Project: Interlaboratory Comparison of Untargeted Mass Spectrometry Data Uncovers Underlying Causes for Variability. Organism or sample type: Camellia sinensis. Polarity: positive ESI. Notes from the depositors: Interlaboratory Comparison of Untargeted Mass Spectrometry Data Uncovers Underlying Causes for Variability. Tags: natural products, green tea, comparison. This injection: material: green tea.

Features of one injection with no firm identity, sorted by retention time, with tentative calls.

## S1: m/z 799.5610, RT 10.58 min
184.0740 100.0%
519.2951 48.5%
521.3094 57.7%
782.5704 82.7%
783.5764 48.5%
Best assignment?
Best ion formula, uncertain: C43H80N2O9P+.

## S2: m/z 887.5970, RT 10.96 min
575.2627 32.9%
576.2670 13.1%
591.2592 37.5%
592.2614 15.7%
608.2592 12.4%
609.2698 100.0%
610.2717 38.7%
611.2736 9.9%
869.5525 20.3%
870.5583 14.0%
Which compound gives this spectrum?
Likely siloxane background ion. A better scan would help confirm this.

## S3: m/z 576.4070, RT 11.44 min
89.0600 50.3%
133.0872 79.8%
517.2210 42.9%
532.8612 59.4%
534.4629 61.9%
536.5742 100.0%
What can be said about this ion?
Likely siloxane background ion. A better scan would help confirm this.

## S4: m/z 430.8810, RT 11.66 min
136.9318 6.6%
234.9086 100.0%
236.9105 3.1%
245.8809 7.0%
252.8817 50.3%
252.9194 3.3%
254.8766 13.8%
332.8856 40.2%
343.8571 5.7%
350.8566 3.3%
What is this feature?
Likely inorganic or metal-containing ion.

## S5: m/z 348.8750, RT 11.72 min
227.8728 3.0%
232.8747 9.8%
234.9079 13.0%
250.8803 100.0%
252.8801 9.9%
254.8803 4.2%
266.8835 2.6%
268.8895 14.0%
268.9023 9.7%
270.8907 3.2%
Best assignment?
Likely inorganic or metal-containing ion.

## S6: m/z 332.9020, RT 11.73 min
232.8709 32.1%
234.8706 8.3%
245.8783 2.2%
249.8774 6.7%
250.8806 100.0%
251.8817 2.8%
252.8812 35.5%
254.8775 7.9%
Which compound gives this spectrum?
Likely inorganic or metal-containing ion.

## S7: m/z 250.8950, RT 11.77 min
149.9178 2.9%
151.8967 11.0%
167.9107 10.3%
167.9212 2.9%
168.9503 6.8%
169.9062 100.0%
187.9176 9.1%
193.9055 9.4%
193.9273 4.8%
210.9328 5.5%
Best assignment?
Likely inorganic or metal-containing ion.

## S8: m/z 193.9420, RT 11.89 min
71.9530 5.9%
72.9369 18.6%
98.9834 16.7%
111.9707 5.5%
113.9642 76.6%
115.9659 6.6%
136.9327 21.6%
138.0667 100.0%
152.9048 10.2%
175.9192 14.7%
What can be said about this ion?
Likely inorganic or metal-containing ion.

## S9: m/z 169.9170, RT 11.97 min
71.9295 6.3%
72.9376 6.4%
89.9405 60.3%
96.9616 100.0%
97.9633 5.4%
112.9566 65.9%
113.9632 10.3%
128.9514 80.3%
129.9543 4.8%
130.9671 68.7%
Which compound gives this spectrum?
Likely inorganic or metal-containing ion.

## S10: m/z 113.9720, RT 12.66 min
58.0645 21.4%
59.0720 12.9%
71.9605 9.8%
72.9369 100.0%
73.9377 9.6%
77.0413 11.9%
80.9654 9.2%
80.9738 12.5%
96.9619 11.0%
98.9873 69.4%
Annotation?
Likely inorganic or metal-containing ion.
